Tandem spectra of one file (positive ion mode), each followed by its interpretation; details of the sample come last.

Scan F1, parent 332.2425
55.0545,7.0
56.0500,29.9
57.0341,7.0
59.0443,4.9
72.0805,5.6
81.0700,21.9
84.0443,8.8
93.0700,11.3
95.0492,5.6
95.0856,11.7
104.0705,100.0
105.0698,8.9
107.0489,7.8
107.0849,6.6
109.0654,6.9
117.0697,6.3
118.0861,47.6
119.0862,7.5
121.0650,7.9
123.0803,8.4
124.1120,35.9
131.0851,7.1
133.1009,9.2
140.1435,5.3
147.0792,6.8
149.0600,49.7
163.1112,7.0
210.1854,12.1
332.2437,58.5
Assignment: Best ion formula, uncertain: C17H34NO5+. Estimated probability 0.78. RT = 2.7 min.
Peaks:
  332.2437 precursor
  210.1854 C13H24NO+
  163.1112 C11H15O+
  149.0600 C9H9O2+
  140.1435 C9H18N+
  133.1009 C10H13+
  131.0851 C10H11+
  124.1120 C8H14N+
  123.0803 C8H11O+
  121.0650 C8H9O+
  119.0862 C9H11+
  118.0861 C5H12NO2+
  117.0697 C9H9+
  109.0654 C7H9O+
  107.0849 C8H11+
  107.0489 C7H7O+
  105.0698 C8H9+
  104.0705 C4H10NO2+
  95.0856 C7H11+
  95.0492 C6H7O+
  93.0700 C7H9+
  84.0443 C4H6NO+
  81.0700 C6H9+
  72.0805 C4H10N+
  57.0341 C3H5O+
  56.0500 C3H6N+
  55.0545 C4H7+

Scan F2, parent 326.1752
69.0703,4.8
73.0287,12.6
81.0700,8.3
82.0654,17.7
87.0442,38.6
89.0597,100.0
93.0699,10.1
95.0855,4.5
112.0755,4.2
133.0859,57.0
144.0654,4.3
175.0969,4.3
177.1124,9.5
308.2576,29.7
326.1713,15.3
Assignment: Best ion formula, uncertain: C20H24NO3+. This scan alone may not settle the call. Estimated probability 0.88. RT = 2.7 min.
Peaks:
  326.1713 precursor
  144.0654 C6H10NO3+
  112.0755 C6H10NO+
  95.0855 C7H11+
  93.0699 C7H9+
  87.0442 C4H7O2+
  82.0654 C5H8N+
  81.0700 C6H9+
  73.0287 C3H5O2+
  69.0703 C5H9+

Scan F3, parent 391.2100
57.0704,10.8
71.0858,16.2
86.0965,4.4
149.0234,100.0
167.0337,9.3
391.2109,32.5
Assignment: Best ion formula, uncertain: C20H32NaO6+. This scan alone may not settle the call. Estimated probability 0.89. RT = 2.7 min.
Peaks:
  391.2109 precursor
  167.0337 C8H7O4+
  149.0234 C8H5O3+
  71.0858 C5H11+
  57.0704 C4H9+

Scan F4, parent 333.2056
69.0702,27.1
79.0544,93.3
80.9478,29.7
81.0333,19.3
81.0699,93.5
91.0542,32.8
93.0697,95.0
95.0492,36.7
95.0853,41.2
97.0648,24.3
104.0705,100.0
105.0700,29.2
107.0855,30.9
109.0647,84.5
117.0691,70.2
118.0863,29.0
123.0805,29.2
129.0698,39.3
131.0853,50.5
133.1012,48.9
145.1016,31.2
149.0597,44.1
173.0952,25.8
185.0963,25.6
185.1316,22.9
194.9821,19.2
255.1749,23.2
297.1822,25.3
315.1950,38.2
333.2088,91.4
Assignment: Likely formula C20H28O4 ([M+H]+, ion C20H29O4+). Estimated probability 0.84. RT = 2.7 min.
Peaks:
  333.2088 precursor
  315.1950 C20H27O3+ (H2O lost)
  255.1749 C18H23O+ (C2H6O3 lost)
  185.1316 C14H17+
  185.0963 C13H13O+
  173.0952 C12H13O+
  149.0597 C9H9O2+
  145.1016 C11H13+
  133.1012 C10H13+
  131.0853 C10H11+
  129.0698 C10H9+
  123.0805 C8H11O+
  117.0691 C9H9+
  109.0647 C7H9O+
  107.0855 C8H11+
  105.0700 C8H9+
  97.0648 C6H9O+
  95.0853 C7H11+
  95.0492 C6H7O+
  93.0697 C7H9+
  91.0542 C7H7+
  81.0699 C6H9+
  81.0333 C5H5O+
  79.0544 C6H7+
  69.0702 C5H9+
Chance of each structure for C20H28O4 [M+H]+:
  CC1CC(O)C2(C)C(C(=O)O)=CCCC2C1(C)CCc1ccoc1 (8%)
  not listed (92%)

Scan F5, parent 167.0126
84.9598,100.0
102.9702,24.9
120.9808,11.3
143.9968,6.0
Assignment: Reads as inorganic or metal-containing ion. Estimated probability 0.80. RT = 2.7 min

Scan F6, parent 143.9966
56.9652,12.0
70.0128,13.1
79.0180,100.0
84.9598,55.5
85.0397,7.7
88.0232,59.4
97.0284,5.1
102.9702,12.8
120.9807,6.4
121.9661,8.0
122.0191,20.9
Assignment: Fragments with one fitting formula: 79.0180 C5H3O+. No formula scored well. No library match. RT = 2.7 min

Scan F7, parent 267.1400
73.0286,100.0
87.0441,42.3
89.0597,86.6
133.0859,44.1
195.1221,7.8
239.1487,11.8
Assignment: Fragments with one fitting formula: 89.0597 C4H9O2+, 87.0441 C4H7O2+, 73.0286 C3H5O2+. No formula scored well. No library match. RT = 2.7 min

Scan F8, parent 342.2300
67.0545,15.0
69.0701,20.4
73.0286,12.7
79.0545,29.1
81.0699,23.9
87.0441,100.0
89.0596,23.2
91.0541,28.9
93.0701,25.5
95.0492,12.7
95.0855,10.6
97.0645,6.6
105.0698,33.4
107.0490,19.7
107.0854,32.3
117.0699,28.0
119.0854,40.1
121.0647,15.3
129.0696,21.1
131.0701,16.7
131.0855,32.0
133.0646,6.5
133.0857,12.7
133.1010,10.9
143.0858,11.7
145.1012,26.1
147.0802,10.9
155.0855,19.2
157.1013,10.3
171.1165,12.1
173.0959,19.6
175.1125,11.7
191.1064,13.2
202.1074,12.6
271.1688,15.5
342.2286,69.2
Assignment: Fragments with one fitting formula: 133.1010 C10H13+, 131.0855 C10H11+, 129.0696 C10H9+, 119.0854 C9H11+, 117.0699 C9H9+, 107.0854 C8H11+, 105.0698 C8H9+, 95.0855 C7H11+, 93.0701 C7H9+, 91.0541 C7H7+, 89.0596 C4H9O2+, 87.0441 C4H7O2+, 81.0699 C6H9+, 79.0545 C6H7+, 73.0286 C3H5O2+, 69.0701 C5H9+, 67.0545 C5H7+. No formula scored well. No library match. RT = 2.8 min

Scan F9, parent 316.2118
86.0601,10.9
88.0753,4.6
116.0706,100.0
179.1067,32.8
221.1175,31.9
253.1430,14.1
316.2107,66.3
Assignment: Best ion formula, uncertain: C16H30NO5+. Estimated probability 0.65. RT = 2.8 min.
Peaks:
  316.2107 precursor
  253.1430 C14H21O4+ (C2H9NO lost)
  221.1175 C13H17O3+ (C3H13NO2 lost)
  116.0706 C5H10NO2+
  88.0753 C4H10NO+
  86.0601 C4H8NO+

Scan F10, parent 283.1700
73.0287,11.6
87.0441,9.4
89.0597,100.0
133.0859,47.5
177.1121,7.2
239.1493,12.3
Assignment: Fragments with one fitting formula: 89.0597 C4H9O2+, 87.0441 C4H7O2+, 73.0287 C3H5O2+. No formula scored well. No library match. RT = 2.8 min

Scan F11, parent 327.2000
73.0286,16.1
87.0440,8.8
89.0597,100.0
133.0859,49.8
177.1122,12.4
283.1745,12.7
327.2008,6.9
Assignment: [M+H]+ of C14H30O8, probably heptaethylene glycol, OCCOCCOCCOCCOCCOCCOCCO. Class: Organooxygen compounds. Estimated probability 0.74. RT = 2.8 min.
Peaks:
  327.2008 precursor
  283.1745 C12H27O7+ (C2H4O lost)
  177.1122 C8H17O4+ (piece *CCOCCOCCOCCO)
  133.0859 C6H13O3+ (piece *CCOCCOCCO)
  89.0597 C4H9O2+ (piece *CCOCCO)
  87.0440 C4H7O2+
  73.0286 C3H5O2+
Chance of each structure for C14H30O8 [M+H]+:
  heptaethylene glycol, OCCOCCOCCOCCOCCOCCOCCO (74%)
  not listed (26%)

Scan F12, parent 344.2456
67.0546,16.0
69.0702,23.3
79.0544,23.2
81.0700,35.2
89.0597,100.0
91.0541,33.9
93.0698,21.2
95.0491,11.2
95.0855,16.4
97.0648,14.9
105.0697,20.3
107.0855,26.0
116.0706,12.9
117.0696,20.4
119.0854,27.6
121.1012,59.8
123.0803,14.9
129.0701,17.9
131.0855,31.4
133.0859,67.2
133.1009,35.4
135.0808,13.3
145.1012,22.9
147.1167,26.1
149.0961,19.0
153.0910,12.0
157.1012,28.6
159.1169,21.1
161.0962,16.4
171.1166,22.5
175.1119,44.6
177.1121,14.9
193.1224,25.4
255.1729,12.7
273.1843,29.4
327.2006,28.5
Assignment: Fragments with one fitting formula: 135.0808 C9H11O+, 133.1009 C10H13+, 131.0855 C10H11+, 129.0701 C10H9+, 121.1012 C9H13+, 119.0854 C9H11+, 117.0696 C9H9+, 116.0706 C5H10NO2+, 107.0855 C8H11+, 105.0697 C8H9+, 95.0855 C7H11+, 93.0698 C7H9+, 91.0541 C7H7+, 89.0597 C4H9O2+, 81.0700 C6H9+, 79.0544 C6H7+, 69.0702 C5H9+, 67.0546 C5H7+. No formula scored well. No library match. RT = 2.8 min

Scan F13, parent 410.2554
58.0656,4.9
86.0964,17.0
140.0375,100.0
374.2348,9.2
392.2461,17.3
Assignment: Best ion formula, uncertain: C22H36NO6+. This scan alone may not settle the call. Some main peaks are unassigned, so the spectrum may be mixed. RT = 2.8 min

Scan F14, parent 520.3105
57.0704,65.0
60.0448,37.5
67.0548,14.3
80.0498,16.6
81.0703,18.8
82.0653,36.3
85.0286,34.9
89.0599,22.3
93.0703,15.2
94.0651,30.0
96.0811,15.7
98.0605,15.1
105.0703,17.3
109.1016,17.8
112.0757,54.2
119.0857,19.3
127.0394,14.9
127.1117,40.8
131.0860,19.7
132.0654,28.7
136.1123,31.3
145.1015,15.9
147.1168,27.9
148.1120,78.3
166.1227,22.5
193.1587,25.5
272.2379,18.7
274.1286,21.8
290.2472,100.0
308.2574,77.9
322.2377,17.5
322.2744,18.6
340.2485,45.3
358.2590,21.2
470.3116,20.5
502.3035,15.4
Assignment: Best ion formula, uncertain: C25H46NO10+. This ion alone may not settle the call. Estimated probability 0.87. RT = 2.8 min.
Peaks:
  502.3035 C25H44NO9+ (H2O lost)
  358.2590 C19H36NO5+
  340.2485 C19H34NO4+
  322.2744 C20H36NO2+
  322.2377 C19H32NO3+
  308.2574 C19H34NO2+
  290.2472 C19H32NO+
  274.1286 C12H20NO6+
  272.2379 C19H30N+
  193.1587 C13H21O+
  166.1227 C10H16NO+
  148.1120 C10H14N+
  147.1168 C11H15+
  145.1015 C11H13+
  136.1123 C9H14N+
  132.0654 C5H10NO3+
  131.0860 C10H11+
  127.1117 C8H15O+
  127.0394 C6H7O3+
  119.0857 C9H11+
  112.0757 C6H10NO+
  109.1016 C8H13+
  105.0703 C8H9+
  98.0605 C5H8NO+
  96.0811 C6H10N+
  94.0651 C6H8N+
  93.0703 C7H9+
  89.0599 C4H9O2+
  85.0286 C4H5O2+
  82.0653 C5H8N+
  81.0703 C6H9+
  80.0498 C5H6N+
  67.0548 C5H7+
  60.0448 C2H6NO+
  57.0704 C4H9+

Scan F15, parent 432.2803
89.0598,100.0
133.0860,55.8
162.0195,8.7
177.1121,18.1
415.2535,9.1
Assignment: [M+NH4]+ of C18H38O10, probably Nonaethylene glycol, OCCOCCOCCOCCOCCOCCOCCOCCOCCO. Class: Organooxygen compounds. Estimated probability 0.87. RT = 2.8 min.
Peaks:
  415.2535 C18H39O10+ (NH3 lost)
  177.1121 C8H17O4+ (piece *CCOCCOCCOCCO)
  133.0860 C6H13O3+ (piece *CCOCCOCCO)
  89.0598 C4H9O2+ (piece *CCOCCO)
Chance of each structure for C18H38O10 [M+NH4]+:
  Nonaethylene glycol, OCCOCCOCCOCCOCCOCCOCCOCCOCCO (87%)
  not listed (13%)

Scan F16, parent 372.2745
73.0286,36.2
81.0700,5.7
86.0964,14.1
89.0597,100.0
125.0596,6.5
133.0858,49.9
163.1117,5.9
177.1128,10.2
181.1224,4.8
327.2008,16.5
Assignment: Best ion formula, uncertain: C20H38NO5+. Estimated probability 0.51. RT = 2.8 min.
Peaks:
  181.1224 C11H17O2+
  163.1117 C11H15O+
  125.0596 C7H9O2+
  81.0700 C6H9+
  73.0286 C3H5O2+

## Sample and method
Source given for the study: environmental samples
Acquired on: Q Exactive
Preparation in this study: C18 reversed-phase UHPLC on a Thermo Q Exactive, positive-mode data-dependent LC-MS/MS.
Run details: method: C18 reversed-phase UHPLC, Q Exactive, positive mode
Project: EMP 500 Metabolomics
Keywords: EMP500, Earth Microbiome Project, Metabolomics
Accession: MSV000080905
